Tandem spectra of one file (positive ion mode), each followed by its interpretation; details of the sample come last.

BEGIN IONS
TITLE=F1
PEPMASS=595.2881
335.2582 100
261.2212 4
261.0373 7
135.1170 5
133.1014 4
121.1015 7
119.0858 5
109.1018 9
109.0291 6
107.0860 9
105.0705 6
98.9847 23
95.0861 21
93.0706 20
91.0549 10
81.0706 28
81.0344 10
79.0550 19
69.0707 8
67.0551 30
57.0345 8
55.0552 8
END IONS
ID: Likely the lipid LPI 18:3 (C27H47O12P, [M+H]+). Collision energy 27.5.
Peaks:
  55.0552 = C4H7+
  57.0345 = C3H5O+
  67.0551 = C5H7+
  69.0707 = C5H9+
  79.0550 = C6H7+
  81.0344 = C5H5O+
  81.0706 = C6H9+
  91.0549 = C7H7+
  93.0706 = C7H9+
  95.0861 = C7H11+
  98.9847 = H4O4P+
  105.0705 = C8H9+
  107.0860 = C8H11+
  109.0291 = C6H5O2+
  109.1018 = C8H13+
  119.0858 = C9H11+
  121.1015 = C9H13+
  135.1170 = C10H15+
  261.0373 = C6H14O9P+
  335.2582 = C21H35O3+

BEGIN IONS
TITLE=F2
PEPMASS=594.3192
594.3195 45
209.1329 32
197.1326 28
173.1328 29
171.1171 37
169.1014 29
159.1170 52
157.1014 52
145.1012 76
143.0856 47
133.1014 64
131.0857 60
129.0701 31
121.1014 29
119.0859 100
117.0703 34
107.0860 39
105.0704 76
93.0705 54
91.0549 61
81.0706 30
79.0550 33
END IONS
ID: Fragments with one fitting formula: 173.1328 C13H17+, 171.1171 C13H15+, 169.1014 C13H13+, 159.1170 C12H15+, 157.1014 C12H13+, 145.1012 C11H13+, 143.0856 C11H11+, 133.1014 C10H13+, 131.0857 C10H11+, 129.0701 C10H9+, 121.1014 C9H13+, 119.0859 C9H11+, 117.0703 C9H9+, 107.0860 C8H11+, 105.0704 C8H9+, 93.0705 C7H9+. Tentative formulas, best first: C31H49NO8P+ (96% of fragment height). Collision energy 27.5.

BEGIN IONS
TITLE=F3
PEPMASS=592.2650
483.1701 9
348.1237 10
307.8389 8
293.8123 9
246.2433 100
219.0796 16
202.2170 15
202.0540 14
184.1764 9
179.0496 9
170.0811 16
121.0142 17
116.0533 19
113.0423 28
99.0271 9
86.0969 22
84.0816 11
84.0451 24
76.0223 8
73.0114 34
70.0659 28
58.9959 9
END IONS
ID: Fragments with one fitting formula: 170.0811 C8H12NO3+, 86.0969 C5H12N+. Commonly read as 86.0969 (leucine or isoleucine immonium), though other structures fit. Collision energy 27.5.

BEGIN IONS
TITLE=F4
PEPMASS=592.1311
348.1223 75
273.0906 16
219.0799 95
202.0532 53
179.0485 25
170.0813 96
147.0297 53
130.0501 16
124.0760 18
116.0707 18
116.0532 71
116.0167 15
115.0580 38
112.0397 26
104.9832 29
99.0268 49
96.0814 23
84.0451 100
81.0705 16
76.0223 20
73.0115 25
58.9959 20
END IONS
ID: Fragments with one fitting formula: 170.0813 C8H12NO3+, 130.0501 C5H8NO3+, 124.0760 C7H10NO+, 116.0707 C5H10NO2+, 112.0397 C5H6NO2+, 96.0814 C6H10N+. Collision energy 27.5.

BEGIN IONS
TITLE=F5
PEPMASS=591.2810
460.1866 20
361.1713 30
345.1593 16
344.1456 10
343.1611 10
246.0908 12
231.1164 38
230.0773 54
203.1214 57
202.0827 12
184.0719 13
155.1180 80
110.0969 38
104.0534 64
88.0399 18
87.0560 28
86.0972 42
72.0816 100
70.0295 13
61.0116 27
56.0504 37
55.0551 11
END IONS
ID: Best ion formula, uncertain: C24H43N6O9S+. Collision energy 27.5.
Peaks:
  55.0551 = C4H7+
  56.0504 = C3H6N+
  61.0116 = C2H5S+
  70.0295 = C3H4NO+
  72.0816 = C4H10N+
  86.0972 = C5H12N+
  87.0560 = C3H7N2O+
  88.0399 = C3H6NO2+
  104.0534 = C4H10NS+
  110.0969 = C7H12N+
  155.1180 = C8H15N2O+
  184.0719 = C7H10N3O3+
  202.0827 = C7H12N3O4+
  203.1214 = C9H19N2OS+
  230.0773 = C8H12N3O5+
  343.1611 = C14H23N4O6+
  344.1456 = C14H22N3O7+
  460.1866 = C18H30N5O7S+

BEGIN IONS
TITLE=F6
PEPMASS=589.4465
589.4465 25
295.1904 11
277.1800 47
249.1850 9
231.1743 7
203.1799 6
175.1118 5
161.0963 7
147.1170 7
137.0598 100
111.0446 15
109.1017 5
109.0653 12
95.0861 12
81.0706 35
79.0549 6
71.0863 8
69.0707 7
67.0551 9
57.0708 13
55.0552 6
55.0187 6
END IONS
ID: Fragments with one fitting formula: 147.1170 C11H15+, 137.0598 C8H9O2+, 111.0446 C6H7O2+, 109.1017 C8H13+, 109.0653 C7H9O+, 95.0861 C7H11+. Collision energy 27.5.

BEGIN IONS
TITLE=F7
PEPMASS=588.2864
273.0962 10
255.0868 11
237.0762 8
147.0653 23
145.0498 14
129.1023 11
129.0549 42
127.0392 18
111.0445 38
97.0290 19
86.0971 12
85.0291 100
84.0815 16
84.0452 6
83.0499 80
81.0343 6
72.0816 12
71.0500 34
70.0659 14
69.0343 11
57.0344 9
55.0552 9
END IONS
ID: Best ion formula, uncertain: C24H46NO15+. Collision energy 27.5.
Peaks:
  55.0552 = C4H7+
  57.0344 = C3H5O+
  69.0343 = C4H5O+
  70.0659 = C4H8N+
  71.0500 = C4H7O+
  72.0816 = C4H10N+
  81.0343 = C5H5O+
  83.0499 = C5H7O+
  84.0452 = C4H6NO+
  84.0815 = C5H10N+
  85.0291 = C4H5O2+
  86.0971 = C5H12N+
  97.0290 = C5H5O2+
  111.0445 = C6H7O2+
  127.0392 = C6H7O3+
  129.0549 = C6H9O3+
  145.0498 = C6H9O4+
  147.0653 = C6H11O4+
  237.0762 = C12H13O5+
  255.0868 = C12H15O6+

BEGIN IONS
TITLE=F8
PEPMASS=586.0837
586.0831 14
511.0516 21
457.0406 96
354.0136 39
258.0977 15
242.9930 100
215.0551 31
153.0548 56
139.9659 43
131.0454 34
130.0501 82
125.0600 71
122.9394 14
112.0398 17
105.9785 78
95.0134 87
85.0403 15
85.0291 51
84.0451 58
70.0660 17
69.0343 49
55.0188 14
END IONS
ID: Mass differences fit C2H5NO2 to 511.0516, C5H7NO3 to 457.0406. Fragments with one fitting formula: 153.0548 C8H9O3+, 130.0501 C5H8NO3+, 125.0600 C7H9O2+, 112.0398 C5H6NO2+, 95.0134 C5H3O2+. Collision energy 27.5.

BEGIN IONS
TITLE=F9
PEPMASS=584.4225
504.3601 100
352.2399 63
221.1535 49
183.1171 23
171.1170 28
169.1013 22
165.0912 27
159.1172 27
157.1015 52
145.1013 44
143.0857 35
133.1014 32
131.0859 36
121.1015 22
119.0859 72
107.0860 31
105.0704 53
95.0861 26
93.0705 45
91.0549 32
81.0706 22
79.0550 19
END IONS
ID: Fragments with one fitting formula: 171.1170 C13H15+, 169.1013 C13H13+, 165.0912 C10H13O2+, 159.1172 C12H15+, 157.1015 C12H13+, 145.1013 C11H13+, 143.0857 C11H11+, 133.1014 C10H13+, 131.0859 C10H11+, 121.1015 C9H13+, 119.0859 C9H11+, 107.0860 C8H11+, 105.0704 C8H9+, 95.0861 C7H11+, 93.0705 C7H9+. Collision energy 27.5.

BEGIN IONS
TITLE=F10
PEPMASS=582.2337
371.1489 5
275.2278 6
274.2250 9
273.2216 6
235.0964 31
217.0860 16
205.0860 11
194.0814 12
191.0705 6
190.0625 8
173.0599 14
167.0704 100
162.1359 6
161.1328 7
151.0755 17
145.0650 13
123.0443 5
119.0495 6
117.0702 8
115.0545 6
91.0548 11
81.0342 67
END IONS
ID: Fragments with one fitting formula: 161.1328 C12H17+, 117.0702 C9H9+, 115.0545 C9H7+, 91.0548 C7H7+. Collision energy 27.5.

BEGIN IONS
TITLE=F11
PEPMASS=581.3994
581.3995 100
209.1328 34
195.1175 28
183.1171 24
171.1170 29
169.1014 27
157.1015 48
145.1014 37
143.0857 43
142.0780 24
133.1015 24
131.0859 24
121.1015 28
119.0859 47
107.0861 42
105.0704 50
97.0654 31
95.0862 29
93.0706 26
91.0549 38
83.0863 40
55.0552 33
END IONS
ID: Best ion formula, uncertain: C40H53O3+. Collision energy 27.5.
Peaks:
  55.0552 = C4H7+
  83.0863 = C6H11+
  91.0549 = C7H7+
  93.0706 = C7H9+
  95.0862 = C7H11+
  97.0654 = C6H9O+
  105.0704 = C8H9+
  107.0861 = C8H11+
  119.0859 = C9H11+
  121.1015 = C9H13+
  131.0859 = C10H11+
  133.1015 = C10H13+
  142.0780 = C11H10+•
  143.0857 = C11H11+
  145.1014 = C11H13+
  157.1015 = C12H13+
  169.1014 = C13H13+
  171.1170 = C13H15+
  183.1171 = C14H15+
  195.1175 = C15H15+
  209.1328 = C16H17+
  581.3995 = C40H53O3+ (precursor)

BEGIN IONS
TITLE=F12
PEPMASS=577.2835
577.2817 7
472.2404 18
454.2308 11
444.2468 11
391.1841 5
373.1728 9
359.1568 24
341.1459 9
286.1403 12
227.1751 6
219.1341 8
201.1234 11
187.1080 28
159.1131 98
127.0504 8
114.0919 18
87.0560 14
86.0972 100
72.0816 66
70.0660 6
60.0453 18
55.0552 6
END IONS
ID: Fragments with one fitting formula: 159.1131 C7H15N2O2+, 127.0504 C5H7N2O2+, 114.0919 C6H12NO+. Collision energy 27.5.

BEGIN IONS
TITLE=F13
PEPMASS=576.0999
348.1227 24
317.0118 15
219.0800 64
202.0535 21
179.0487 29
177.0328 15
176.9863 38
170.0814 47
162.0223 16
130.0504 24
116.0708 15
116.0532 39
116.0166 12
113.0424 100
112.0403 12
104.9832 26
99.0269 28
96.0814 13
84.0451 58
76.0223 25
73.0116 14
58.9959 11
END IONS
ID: Fragments with one fitting formula: 170.0814 C8H12NO3+, 130.0504 C5H8NO3+, 116.0708 C5H10NO2+, 96.0814 C6H10N+. Collision energy 27.5.

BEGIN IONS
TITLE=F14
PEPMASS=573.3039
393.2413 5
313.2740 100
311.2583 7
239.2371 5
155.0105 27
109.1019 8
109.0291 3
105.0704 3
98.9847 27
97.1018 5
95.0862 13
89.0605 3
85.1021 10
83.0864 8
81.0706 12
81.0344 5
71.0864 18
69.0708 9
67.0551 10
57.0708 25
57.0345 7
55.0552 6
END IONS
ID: Likely the lipid LPI 16:0 (C25H49O12P, [M+H]+). Collision energy 27.5.
Peaks:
  55.0552 = C4H7+
  57.0345 = C3H5O+
  57.0708 = C4H9+
  67.0551 = C5H7+
  69.0708 = C5H9+
  71.0864 = C5H11+
  81.0344 = C5H5O+
  81.0706 = C6H9+
  83.0864 = C6H11+
  85.1021 = C6H13+
  95.0862 = C7H11+
  97.1018 = C7H13+
  98.9847 = H4O4P+
  109.1019 = C8H13+
  155.0105 = C3H8O5P+
  239.2371 = C16H31O+
  311.2583 = C19H35O3+
  313.2740 = C19H37O3+
  393.2413 = C19H38O6P+

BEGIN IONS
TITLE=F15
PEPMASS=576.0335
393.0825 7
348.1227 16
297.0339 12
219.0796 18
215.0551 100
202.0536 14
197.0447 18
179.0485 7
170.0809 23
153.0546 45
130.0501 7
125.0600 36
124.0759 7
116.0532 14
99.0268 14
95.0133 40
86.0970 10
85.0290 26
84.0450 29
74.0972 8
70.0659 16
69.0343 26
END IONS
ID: Fragments with one fitting formula: 153.0546 C8H9O3+, 130.0501 C5H8NO3+, 125.0600 C7H9O2+, 124.0759 C7H10NO+, 95.0133 C5H3O2+, 86.0970 C5H12N+, 85.0290 C4H5O2+. Collision energy 27.5.

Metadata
Species named by the depositors: Allium macrostemon
Mass spectrometer: Q Exactive
Data set: Reference metabolome of Allium macrostemon, several tissues, redundant spectra removed
